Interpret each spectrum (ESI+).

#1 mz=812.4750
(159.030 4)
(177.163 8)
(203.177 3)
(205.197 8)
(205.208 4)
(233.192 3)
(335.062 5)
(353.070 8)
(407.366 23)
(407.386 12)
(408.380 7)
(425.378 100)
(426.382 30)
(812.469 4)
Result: Best ion formula, uncertain: C42H70NO14+. Confidence 0.62. Retention 7.6 min.
Peak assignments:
  159.030 C6H7O5+
  177.163 C13H21+
  335.062 C12H15O11+
  353.070 C12H17O12+
  407.366 C30H47+
  407.386 C27H51O2+
  408.380 C26H50NO2+
  425.378 C30H49O+
  812.469 C42H70NO14+ precursor

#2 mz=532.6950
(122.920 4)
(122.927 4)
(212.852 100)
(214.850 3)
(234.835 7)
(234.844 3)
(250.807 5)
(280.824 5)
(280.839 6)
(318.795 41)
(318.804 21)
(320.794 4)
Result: Reads as inorganic or metal-containing ion. Confidence 0.65. Retention 0.4 min.

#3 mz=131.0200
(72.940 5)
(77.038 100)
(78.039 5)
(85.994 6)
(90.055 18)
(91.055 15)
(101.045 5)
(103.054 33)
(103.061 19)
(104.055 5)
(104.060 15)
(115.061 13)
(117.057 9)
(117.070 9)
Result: Best ion formula, uncertain: C2H3N4O3+. Much of the strong signal is not assigned to this ion. Retention 1.9 min.

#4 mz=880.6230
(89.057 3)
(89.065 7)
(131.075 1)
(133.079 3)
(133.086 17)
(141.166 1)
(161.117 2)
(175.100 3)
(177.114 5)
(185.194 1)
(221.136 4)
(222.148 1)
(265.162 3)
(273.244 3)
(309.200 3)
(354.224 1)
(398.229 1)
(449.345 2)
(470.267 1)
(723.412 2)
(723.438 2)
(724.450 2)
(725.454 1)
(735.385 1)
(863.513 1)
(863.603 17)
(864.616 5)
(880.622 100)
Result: Best ion formula, uncertain: C42H90NO17+. Retention 9.7 min.

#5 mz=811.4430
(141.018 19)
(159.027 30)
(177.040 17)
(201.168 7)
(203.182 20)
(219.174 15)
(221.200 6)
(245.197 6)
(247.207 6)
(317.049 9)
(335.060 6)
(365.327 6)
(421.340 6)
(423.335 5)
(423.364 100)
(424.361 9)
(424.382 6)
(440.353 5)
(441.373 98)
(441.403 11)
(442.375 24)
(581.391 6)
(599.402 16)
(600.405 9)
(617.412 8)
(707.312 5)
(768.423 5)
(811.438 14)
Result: [M+H]+ of C42H66O15; probably CC1(C)CC(O)C2(C)CCC3(C)C(=CCC4C5(C)CCC(OC6OC(C(=O)O)C(O)C(O)C6OC6OC(C(=O)O)C(O)C(O)C6O)C(C)(CO)C5CCC43C)C2C1 or a near isomer. Confidence 0.73. Retention 7.4 min.
Peak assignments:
  141.018 C6H5O4+
  177.040 C6H9O6+
  219.174 C15H23O+
  247.207 C17H27O+
  317.049 C12H13O10+
  335.060 C12H15O11+
  423.335 C22H47O7+
  423.364 C30H47O+
  441.373 C30H49O2+
  581.391 C29H57O11+
  599.402 C29H59O12+
Candidates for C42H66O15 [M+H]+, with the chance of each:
  CC1(C)CC(O)C2(C)CCC3(C)C(=CCC4C5(C)CCC(OC6OC(C(=O)O)C(O)C(O)C6OC6OC(C(=O)O)C(O)C(O)C6O)C(C)(CO)C5CCC43C)C2C1 10%
  something else 90%

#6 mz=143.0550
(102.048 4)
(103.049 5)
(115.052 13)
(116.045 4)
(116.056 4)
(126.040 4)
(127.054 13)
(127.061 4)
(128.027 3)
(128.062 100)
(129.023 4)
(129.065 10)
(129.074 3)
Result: Best ion formula, uncertain: C4H7N4O2+. Much of the strong signal is not assigned to this ion. Retention 9.1 min.

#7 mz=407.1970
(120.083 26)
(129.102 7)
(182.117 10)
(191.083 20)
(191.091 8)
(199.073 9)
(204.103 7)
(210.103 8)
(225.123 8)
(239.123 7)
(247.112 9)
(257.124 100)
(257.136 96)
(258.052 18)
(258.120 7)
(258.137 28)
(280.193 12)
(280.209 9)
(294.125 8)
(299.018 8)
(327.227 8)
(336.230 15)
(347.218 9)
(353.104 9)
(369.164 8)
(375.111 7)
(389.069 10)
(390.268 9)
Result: Best ion formula, uncertain: C16H31N4O6S+. This spectrum alone may not be enough to confirm it. Confidence 0.61. Retention 4.0 min.
Peak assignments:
  129.102 C6H13N2O+
  182.117 C10H16NO2+
  204.103 C12H14NO2+
  210.103 C13H12N3+
  225.123 C11H17N2O3+
  247.112 C10H19N2O3S+
  257.124 C10H17N4O4+
  280.193 C13H30NO3S+
  280.209 C13H30NO5+
  347.218 C16H31N2O6+ (loss of N2S)
Candidates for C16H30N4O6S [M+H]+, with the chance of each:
  Lys-Glu-Met, CSCCC(NC(=O)C(CCC(=O)O)NC(=O)C(N)CCCCN)C(=O)O 33%
  something else 67%

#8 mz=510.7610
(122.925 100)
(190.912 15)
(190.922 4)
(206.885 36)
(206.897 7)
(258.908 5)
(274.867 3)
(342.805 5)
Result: Reads as inorganic or metal-containing ion. Confidence 0.80. Retention 0.4 min.

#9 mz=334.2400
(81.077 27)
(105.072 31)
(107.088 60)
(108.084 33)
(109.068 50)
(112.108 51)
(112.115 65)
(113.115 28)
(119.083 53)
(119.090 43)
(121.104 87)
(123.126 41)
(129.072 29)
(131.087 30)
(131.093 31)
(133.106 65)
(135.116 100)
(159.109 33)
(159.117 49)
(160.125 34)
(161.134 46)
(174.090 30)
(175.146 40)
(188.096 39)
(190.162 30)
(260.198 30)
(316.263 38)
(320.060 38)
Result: Best ion formula, uncertain: C20H32NO3+. Much of the strong signal is not assigned to this ion. Retention 6.2 min.

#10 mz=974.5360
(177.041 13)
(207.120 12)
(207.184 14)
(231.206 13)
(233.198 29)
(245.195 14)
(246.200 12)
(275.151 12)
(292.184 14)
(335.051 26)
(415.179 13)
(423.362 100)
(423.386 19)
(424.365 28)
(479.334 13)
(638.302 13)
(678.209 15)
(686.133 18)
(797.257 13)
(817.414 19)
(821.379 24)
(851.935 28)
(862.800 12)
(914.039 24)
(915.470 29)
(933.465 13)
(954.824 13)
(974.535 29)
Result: Best ion formula, uncertain: C48H80NO19+. Another ion of the same compound would help confirm this. Confidence 0.72. Retention 6.7 min.
Peak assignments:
  177.041 C6H9O6+
  423.362 C30H47O+
  638.302 C28H48NO15+
  817.414 C40H65O17+
  821.379 C38H61O19+
  974.535 C48H80NO19+ precursor

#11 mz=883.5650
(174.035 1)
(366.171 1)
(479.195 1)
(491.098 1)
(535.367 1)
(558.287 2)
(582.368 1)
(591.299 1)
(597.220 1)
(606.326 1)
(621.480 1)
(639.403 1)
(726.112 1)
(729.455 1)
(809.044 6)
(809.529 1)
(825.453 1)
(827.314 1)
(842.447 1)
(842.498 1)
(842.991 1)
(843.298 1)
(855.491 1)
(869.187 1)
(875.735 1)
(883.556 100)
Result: Best ion formula, uncertain: C42H84NaO17+. Another ion of the same compound would help confirm this. Retention 10.1 min.

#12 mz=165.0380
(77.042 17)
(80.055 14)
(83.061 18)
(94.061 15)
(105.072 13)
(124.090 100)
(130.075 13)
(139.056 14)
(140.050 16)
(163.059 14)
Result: Best ion formula, uncertain: C4H6N4NaO2+. Another ion of the same compound would help confirm this. Retention 9.3 min.

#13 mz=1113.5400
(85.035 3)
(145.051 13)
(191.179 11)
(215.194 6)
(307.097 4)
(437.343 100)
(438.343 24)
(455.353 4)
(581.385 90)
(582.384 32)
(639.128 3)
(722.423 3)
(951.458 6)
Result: Best ion formula, uncertain: C55H85O23+. Much of the strong signal is not assigned to this ion. Retention 5.9 min.

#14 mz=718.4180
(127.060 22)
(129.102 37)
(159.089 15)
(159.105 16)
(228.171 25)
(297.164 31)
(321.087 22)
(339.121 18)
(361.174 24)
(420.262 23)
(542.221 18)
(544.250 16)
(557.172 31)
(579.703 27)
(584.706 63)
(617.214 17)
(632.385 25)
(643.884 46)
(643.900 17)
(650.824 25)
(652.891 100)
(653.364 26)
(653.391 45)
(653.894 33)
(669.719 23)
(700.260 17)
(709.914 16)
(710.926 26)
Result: Best ion formula, uncertain: C30H65NNaO16+. Another ion of the same compound would help confirm this. Retention 4.9 min.

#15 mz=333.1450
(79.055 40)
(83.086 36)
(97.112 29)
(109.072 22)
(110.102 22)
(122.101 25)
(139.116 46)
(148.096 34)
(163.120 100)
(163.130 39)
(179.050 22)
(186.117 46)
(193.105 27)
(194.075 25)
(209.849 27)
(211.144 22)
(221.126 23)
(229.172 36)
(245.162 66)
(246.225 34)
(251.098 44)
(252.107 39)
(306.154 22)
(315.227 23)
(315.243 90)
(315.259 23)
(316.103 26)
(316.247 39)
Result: Best ion formula, uncertain: C17H21N2O5+. This spectrum alone may not be enough to confirm it. Retention 6.5 min.

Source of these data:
Source given for the study: cover crops
Preparation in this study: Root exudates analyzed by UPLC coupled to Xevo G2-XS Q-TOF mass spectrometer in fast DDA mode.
Study design: Root exudates of about 19 cover crop species were profiled by untapped LC-MS/MS in data-dependent acquisition mode. Each species has about three replicates, alongside pooled QC and blank samples. The design supports comparing exudate profiles between species.
Material: root exudate
Title: CoverCrop RootExudates LCMS/MS DDA
Tags: cover crops
